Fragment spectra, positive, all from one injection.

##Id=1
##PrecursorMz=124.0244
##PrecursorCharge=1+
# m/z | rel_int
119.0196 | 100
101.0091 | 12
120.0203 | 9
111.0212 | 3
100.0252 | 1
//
Likely magnesium adduct ion: MgC4H6NO2+. This scan alone may not settle the call. Retention 8.4 min.

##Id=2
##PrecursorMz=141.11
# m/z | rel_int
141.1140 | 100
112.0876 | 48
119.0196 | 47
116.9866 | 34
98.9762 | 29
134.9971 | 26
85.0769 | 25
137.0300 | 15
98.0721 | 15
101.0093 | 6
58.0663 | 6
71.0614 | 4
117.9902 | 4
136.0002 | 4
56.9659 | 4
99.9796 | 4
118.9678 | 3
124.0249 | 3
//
Unassigned. Retention 8.4 min.

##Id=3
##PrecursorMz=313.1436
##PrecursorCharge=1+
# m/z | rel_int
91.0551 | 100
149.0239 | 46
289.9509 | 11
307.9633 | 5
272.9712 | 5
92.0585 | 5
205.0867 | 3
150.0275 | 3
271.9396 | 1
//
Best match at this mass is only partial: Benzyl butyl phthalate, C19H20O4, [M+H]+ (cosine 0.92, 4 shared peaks). Small ions: 91.0551 C7H7+. Retention 8.5 min.

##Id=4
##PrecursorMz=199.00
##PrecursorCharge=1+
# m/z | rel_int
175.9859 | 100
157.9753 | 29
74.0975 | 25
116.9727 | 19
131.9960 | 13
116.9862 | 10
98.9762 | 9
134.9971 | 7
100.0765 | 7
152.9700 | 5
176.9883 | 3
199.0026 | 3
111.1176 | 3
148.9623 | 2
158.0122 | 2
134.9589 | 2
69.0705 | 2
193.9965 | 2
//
Reads as metal adduct ion. Retention 8.5 min.

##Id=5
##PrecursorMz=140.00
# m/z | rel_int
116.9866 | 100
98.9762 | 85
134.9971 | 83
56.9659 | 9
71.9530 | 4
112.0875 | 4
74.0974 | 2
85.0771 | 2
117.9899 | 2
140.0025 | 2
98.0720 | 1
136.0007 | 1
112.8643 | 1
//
Reads as inorganic or metal-containing ion. Retention 8.6 min.

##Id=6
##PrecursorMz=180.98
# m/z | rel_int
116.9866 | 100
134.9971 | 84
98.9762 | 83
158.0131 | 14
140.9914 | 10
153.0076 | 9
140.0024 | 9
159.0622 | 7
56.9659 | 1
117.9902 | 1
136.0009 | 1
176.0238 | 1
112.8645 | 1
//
Likely calcium adduct ion: CaC4H3N3O3+. Retention 8.6 min.

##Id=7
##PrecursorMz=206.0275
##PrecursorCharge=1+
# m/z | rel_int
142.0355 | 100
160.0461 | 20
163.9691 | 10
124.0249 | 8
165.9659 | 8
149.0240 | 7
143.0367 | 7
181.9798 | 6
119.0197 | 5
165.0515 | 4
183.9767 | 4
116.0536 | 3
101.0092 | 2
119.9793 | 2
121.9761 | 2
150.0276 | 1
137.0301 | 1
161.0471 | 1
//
Likely magnesium adduct ion: MgC5H10O7+. Retention 8.6 min.

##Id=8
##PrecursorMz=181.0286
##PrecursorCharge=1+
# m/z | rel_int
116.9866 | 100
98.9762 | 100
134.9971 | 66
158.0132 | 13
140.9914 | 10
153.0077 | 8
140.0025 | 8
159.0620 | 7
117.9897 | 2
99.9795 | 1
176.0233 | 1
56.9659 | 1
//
Likely calcium adduct ion: CaC6H9N2O2+. Retention 8.6 min.

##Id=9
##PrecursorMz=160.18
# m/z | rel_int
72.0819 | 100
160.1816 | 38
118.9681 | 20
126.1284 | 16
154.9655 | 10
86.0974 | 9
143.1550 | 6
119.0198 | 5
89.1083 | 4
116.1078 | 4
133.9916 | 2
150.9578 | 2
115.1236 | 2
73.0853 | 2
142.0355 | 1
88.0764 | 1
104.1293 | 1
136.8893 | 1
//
Small ions: 143.1550 C8H19N2+, 86.0974 C5H12N+. Retention 8.6 min.

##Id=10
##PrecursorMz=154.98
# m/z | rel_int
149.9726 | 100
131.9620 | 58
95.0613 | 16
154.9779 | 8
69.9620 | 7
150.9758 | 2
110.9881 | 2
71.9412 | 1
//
Reads as inorganic or metal-containing ion. Retention 8.7 min.

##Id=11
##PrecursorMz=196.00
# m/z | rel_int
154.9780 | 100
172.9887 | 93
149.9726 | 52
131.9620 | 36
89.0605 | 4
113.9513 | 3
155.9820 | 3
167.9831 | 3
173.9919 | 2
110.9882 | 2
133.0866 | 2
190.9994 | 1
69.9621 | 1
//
Reads as inorganic or metal-containing ion. Retention 8.7 min.

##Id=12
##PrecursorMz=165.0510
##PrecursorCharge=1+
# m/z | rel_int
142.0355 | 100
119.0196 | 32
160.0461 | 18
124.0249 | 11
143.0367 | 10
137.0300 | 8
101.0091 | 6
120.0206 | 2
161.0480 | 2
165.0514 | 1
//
Likely magnesium adduct ion: MgC6H9N2O2+. Retention 8.7 min.

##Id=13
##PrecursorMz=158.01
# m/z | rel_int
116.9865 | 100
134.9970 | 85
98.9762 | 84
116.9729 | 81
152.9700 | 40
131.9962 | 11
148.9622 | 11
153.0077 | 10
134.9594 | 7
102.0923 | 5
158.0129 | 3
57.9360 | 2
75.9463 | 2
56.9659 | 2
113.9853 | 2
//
Reads as inorganic or metal-containing ion. Retention 8.7 min.

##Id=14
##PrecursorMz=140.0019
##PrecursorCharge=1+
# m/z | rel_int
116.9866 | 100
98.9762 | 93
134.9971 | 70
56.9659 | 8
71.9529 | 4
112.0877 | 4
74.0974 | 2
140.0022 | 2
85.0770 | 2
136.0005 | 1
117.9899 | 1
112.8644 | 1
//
Reads as inorganic or metal-containing ion. Retention 8.7 min.

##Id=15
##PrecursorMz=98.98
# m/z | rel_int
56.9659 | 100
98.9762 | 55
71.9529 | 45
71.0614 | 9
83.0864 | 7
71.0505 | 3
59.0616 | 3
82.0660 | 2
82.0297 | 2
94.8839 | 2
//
Reads as inorganic or metal-containing ion. Retention 8.8 min.

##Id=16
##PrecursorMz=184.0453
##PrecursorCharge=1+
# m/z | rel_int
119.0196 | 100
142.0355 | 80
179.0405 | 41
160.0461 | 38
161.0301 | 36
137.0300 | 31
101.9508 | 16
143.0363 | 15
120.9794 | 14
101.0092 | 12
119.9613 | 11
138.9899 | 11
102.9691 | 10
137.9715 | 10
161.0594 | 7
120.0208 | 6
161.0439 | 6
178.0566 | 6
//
Likely magnesium adduct ion: MgC6H10NO4+. Retention 8.8 min.

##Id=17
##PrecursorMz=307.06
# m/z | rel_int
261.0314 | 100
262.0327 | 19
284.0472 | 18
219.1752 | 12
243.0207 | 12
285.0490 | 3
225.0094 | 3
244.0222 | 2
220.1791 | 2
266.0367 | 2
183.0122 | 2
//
No confident match or formula. Retention 8.9 min.

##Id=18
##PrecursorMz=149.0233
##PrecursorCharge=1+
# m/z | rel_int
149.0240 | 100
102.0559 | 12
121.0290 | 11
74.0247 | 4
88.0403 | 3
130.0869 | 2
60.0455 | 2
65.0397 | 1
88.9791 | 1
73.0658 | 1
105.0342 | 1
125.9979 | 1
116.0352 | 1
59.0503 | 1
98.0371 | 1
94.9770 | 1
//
Small ions: 102.0559 C4H8NO2+, 88.0403 C3H6NO2+. Retention 8.9 min.

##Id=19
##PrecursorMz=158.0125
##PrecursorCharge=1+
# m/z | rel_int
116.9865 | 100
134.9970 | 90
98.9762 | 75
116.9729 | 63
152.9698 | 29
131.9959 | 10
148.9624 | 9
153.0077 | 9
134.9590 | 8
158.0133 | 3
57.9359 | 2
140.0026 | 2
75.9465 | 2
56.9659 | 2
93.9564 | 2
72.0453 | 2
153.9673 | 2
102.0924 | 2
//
Reads as inorganic or metal-containing ion. Retention 8.9 min.

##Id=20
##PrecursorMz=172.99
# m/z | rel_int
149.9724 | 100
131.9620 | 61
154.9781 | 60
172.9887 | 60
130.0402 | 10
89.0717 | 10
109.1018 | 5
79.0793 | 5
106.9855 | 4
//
Reads as inorganic or metal-containing ion. Retention 9.0 min.

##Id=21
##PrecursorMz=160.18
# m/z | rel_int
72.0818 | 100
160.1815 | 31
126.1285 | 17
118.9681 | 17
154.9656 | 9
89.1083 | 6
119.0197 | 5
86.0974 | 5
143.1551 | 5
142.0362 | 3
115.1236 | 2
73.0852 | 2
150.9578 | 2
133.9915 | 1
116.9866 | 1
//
Small ions: 89.1083 C4H13N2+, 86.0974 C5H12N+. Retention 9.0 min.

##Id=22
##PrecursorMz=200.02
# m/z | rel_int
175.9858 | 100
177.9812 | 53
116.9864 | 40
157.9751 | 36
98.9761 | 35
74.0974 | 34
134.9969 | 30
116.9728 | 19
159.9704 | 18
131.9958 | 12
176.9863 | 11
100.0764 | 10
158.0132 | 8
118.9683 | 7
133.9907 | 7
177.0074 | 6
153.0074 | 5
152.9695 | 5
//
No confident match or formula. Retention 9.0 min.

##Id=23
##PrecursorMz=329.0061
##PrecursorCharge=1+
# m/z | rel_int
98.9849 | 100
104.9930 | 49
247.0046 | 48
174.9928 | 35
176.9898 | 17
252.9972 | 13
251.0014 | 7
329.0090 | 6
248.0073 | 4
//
Unknown. Retention 9.1 min.

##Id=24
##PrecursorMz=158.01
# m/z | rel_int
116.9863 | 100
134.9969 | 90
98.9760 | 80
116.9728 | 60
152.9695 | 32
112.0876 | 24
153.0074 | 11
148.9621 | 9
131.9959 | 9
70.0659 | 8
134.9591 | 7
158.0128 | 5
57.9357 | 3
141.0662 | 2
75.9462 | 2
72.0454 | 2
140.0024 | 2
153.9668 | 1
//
Reads as inorganic or metal-containing ion. Retention 9.1 min.

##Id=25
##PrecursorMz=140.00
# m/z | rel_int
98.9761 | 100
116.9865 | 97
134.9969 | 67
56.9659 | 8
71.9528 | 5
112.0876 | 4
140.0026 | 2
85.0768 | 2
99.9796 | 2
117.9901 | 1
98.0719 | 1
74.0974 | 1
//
Reads as inorganic or metal-containing ion. Retention 9.1 min.

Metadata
MS platform: Q Exactive
Preparation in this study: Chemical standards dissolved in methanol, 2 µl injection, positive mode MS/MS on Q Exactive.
Extract: methanol
Method: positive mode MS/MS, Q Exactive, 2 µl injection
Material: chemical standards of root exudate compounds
Run type: standard
Study: Library of exudate compounds
Keywords: Exudates, compounds, LCMS
